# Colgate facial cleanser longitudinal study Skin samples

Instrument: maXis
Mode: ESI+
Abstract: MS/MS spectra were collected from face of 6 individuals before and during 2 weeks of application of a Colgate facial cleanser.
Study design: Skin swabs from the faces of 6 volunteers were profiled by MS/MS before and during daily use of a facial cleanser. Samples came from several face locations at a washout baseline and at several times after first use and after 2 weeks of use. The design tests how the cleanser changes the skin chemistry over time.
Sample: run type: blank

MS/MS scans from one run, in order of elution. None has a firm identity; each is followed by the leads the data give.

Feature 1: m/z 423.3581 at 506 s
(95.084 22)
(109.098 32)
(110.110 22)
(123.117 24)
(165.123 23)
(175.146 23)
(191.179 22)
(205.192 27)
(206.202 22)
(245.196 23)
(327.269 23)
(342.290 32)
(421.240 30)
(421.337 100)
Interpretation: Fragments with one fitting formula: 123.117 C9H15+.

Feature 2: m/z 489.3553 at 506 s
(109.065 8) C7H9O+
(143.072 7)
(189.087 8)
(212.137 9)
(213.153 9)
(233.115 91) C14H17O3+
(234.123 33)
(235.127 26)
(236.136 11)
(317.237 8)
(361.189 9)
(473.318 15)
(487.359 15)
(489.359 100) precursor
Interpretation: Best ion formula, uncertain: C30H49O5+. (p = 0.58)

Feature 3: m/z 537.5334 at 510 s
(97.098 4)
(177.087 5)
(179.105 9) C11H15O2+
(213.105 4)
(277.291 6) C20H37+
(281.295 9) C18H37N2+
(282.277 65) C18H36NO+
(283.277 8)
(299.307 28) C18H39N2O+
(335.208 5)
(519.434 7)
(534.399 7)
(535.397 16)
(537.535 100) precursor
Interpretation: Best ion formula, uncertain: C34H69N2O2+. (p = 0.60).
Ranked candidates for C34H68N2O2 [M+H]+: N-[2-(hexadecanoylamino)ethyl]hexadecanamide, CCCCCCCCCCCCCCCC(=O)NCCNC(=O)CCCCCCCCCCCCCCC 0.38 | none of these 0.62

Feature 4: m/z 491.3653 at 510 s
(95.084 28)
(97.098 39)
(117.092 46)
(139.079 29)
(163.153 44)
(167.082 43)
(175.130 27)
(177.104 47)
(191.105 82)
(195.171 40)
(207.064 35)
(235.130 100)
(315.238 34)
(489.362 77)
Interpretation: Best ion formula, uncertain: C28H52NaO5+. A better scan would help confirm this.

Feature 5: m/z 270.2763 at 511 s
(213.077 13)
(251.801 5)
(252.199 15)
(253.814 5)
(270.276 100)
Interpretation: Best ion formula, uncertain: C17H36NO+. A better scan would help confirm this.

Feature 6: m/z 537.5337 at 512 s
(123.115 9)
(151.147 7) C11H19+
(170.105 7)
(211.240 6)
(239.156 6)
(281.291 14)
(282.278 100) C18H36NO+
(283.282 33)
(291.128 7)
(299.297 9)
(517.311 9)
(534.400 6)
(535.396 36)
(537.530 35) precursor
Interpretation: C34H69N2O2+; most likely C34H68N2O2 as [M+H]+. No structure assigned. A better scan would help confirm this. (p = 0.75).
Ranked candidates for C34H68N2O2 [M+H]+: N-[2-(hexadecanoylamino)ethyl]hexadecanamide, CCCCCCCCCCCCCCCC(=O)NCCNC(=O)CCCCCCCCCCCCCCC 0.21 | 2-hexyl-N-[2-(2-hexyldecanoylamino)ethyl]decanamide, CCCCCCCCC(CCCCCC)C(=O)NCCNC(=O)C(CCCCCC)CCCCCCCC 0.03 | none of these 0.76

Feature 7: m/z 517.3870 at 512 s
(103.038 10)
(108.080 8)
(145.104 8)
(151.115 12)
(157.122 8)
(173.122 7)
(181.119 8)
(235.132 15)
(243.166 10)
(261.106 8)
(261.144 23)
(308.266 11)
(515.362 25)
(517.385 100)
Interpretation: Fragments with one fitting formula: 103.038 C4H7O3+.

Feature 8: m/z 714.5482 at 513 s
(233.230 9)
(250.251 11) C17H32N+
(262.252 100) C18H32N+
(263.254 30)
(272.264 10)
(280.267 14)
(516.477 23) C34H62NO2+ loss of C6H14O7
(517.483 11)
(534.489 66) C34H64NO3+ loss of C6H12O6
(535.492 20)
(552.489 6)
(696.540 87) C40H74NO8+ loss of H2O
(697.545 31)
(698.540 7)
Interpretation: A weak lead: HexCer 34:2;O3, C40H75NO9, [M+H]+. (p = 0.60)

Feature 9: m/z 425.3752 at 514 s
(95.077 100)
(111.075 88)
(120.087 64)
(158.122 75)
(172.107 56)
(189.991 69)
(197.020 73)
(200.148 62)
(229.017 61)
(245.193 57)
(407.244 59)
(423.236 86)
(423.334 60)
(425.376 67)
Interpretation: Best ion formula, uncertain: C30H49O+. A better scan would help confirm this. Much of the strong signal is not assigned to this ion.

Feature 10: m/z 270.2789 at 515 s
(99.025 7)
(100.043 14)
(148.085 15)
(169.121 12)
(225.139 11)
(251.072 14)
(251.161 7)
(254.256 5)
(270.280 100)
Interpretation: Best ion formula, uncertain: C17H36NO+. A better scan would help confirm this.

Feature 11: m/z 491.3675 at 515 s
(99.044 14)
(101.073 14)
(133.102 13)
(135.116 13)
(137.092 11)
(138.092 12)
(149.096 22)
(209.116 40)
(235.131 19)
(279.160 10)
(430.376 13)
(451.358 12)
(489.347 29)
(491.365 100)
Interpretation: Fragments with one fitting formula: 138.092 C8H12NO+, 135.116 C10H15+, 133.102 C10H13+.

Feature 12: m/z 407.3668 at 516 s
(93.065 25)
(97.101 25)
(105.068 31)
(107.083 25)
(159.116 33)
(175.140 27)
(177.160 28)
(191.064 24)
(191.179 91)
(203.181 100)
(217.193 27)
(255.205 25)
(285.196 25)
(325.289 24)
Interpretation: Fragments with one fitting formula: 97.101 C7H13+.

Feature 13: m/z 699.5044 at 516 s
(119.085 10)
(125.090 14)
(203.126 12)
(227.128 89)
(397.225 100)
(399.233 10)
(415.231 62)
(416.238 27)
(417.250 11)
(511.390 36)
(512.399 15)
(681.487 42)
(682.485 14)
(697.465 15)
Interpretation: Fragments with one fitting formula: 119.085 C9H11+.

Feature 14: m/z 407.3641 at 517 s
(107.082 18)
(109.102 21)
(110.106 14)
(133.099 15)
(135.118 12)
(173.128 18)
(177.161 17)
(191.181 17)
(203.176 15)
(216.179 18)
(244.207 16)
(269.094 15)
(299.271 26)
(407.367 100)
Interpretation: The ion is C30H47+. A better scan would help confirm this.

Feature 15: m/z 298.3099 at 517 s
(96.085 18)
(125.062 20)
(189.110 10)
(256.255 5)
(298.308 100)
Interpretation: The ion is C19H40NO+.

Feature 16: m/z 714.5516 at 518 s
(245.230 15)
(250.264 13)
(252.063 9)
(262.251 100) C18H32N+
(263.252 29)
(281.245 9) C18H33O2+
(516.476 29) C34H62NO2+ loss of C6H14O7
(517.500 9) C35H65O2+ loss of C5H11NO7
(534.489 62) C34H64NO3+ loss of C6H12O6
(535.487 37) C38H63O+ loss of C2H13NO8
(696.538 53) C40H74NO8+ loss of H2O
(697.540 19)
(698.543 9)
(712.515 18)
Interpretation: Likely the lipid HexCer 34:2;O3 (C40H75NO9, [M+H]+). (p = 0.75)

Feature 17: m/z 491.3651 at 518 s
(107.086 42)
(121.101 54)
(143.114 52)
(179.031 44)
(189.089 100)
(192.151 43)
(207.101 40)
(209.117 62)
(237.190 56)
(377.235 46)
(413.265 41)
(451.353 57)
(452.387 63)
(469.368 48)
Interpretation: Fragments with one fitting formula: 121.101 C9H13+, 107.086 C8H11+.

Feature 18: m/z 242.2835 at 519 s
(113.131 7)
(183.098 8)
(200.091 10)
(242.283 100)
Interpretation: The ion is C16H36N+.

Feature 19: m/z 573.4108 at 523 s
(101.065 4)
(121.104 5)
(189.094 4)
(191.096 4)
(221.123 4)
(311.297 4)
(317.171 78) C17H26NaO4+
(318.172 12)
(319.184 4)
(371.218 4) C21H32NaO4+
(373.214 3)
(527.448 4)
(571.406 9)
(573.412 100)
Interpretation: Best ion formula, uncertain: C33H58NaO6+. (p = 0.62)

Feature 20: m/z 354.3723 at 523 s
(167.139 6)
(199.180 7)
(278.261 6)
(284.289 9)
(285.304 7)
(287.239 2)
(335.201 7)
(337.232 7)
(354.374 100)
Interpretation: Best ion formula, uncertain: C23H48NO+.

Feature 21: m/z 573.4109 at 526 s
(123.082 5)
(127.154 6)
(167.103 4) C8H16NaO2+
(193.122 6) C12H17O2+
(269.130 4)
(317.173 94) C17H26NaO4+
(318.177 10)
(319.186 10) C17H28NaO4+
(341.161 4)
(410.273 4)
(499.369 4)
(508.462 6)
(571.391 11)
(573.410 100) precursor
Interpretation: Best ion formula, uncertain: C33H58NaO6+. A better scan would help confirm this. (p = 0.74)

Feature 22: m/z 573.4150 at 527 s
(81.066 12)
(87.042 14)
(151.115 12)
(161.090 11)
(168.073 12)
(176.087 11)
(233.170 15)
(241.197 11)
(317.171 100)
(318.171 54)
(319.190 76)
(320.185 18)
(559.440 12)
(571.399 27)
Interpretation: Best ion formula, uncertain: C33H58NaO6+. A better scan would help confirm this.

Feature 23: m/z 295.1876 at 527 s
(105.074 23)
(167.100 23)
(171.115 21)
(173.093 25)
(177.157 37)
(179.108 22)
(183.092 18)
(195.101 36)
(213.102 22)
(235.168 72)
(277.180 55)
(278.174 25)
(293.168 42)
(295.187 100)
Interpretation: Best ion formula, uncertain: C17H27O4+. A better scan would help confirm this. Much of the strong signal is not assigned to this ion.

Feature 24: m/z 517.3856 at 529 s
(101.061 3)
(113.101 5)
(113.132 5) C8H17+
(171.113 4)
(189.088 9) C10H14NaO2+
(233.113 30) C12H18NaO3+
(235.128 14)
(257.233 3)
(261.150 7) C16H21O3+
(281.283 4) C19H37O+
(327.066 4)
(501.384 4)
(515.356 13)
(517.385 100) precursor
Interpretation: C30H54NaO5+; most likely C30H54O5 as [M+Na]+. No structure assigned. A better scan would help confirm this. (p = 0.82)

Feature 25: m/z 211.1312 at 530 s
(95.078 3)
(96.090 14)
(99.045 34) C5H7O2+ loss of C7H12O
(101.060 20) C5H9O2+ loss of C7H10O
(107.084 9)
(129.051 23)
(133.095 11)
(175.111 19) C12H15O+ loss of 2 H2O
(192.833 10)
(193.121 60) C12H17O2+ loss of H2O
(211.134 100) precursor
Interpretation: Best ion formula, uncertain: C12H19O3+. A better scan would help confirm this. (p = 0.54)

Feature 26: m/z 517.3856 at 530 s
(109.098 4)
(123.088 3)
(124.088 6)
(212.141 3)
(233.063 3)
(233.115 55)
(234.113 9)
(235.132 19)
(236.132 3)
(259.134 2)
(261.148 7) C16H21O3+
(328.009 2)
(515.362 19)
(517.388 100) precursor
Interpretation: C30H54NaO5+; most likely C30H54O5 as [M+Na]+. No structure assigned. (p = 0.83)

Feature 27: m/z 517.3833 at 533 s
(99.046 14)
(138.028 13)
(177.125 12) C10H18NaO+
(189.086 23)
(207.096 14)
(212.136 12)
(233.114 100) C12H18NaO3+
(235.131 52)
(237.197 11)
(251.120 16)
(428.142 14)
(515.304 11)
(515.349 39)
(517.388 78) precursor
Interpretation: C30H54NaO5+; most likely C30H54O5 as [M+Na]+. No structure assigned. A better scan would help confirm this. (p = 0.81)

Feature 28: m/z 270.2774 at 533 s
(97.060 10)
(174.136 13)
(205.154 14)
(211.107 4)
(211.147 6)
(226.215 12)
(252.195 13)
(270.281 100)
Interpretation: Best ion formula, uncertain: C17H36NO+. A better scan would help confirm this.

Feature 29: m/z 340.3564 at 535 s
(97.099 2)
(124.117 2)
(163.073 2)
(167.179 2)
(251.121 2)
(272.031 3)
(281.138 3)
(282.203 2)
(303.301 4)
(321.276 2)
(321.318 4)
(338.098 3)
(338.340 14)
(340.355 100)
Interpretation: Best ion formula, uncertain: C22H46NO+. A better scan would help confirm this.
